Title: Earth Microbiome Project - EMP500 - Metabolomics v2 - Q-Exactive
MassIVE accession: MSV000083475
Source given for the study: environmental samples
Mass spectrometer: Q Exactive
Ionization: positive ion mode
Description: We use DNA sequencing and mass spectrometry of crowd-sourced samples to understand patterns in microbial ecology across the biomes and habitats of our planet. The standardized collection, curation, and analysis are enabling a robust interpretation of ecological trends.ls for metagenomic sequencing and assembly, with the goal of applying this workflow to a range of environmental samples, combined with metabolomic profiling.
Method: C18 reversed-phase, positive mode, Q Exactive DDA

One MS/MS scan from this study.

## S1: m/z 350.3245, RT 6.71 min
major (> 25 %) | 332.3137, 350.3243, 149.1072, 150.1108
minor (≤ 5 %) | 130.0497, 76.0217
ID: Ion formula C22H41N2O+; adduct and structure open. What was isolated is the M+1 isotope of that ion.
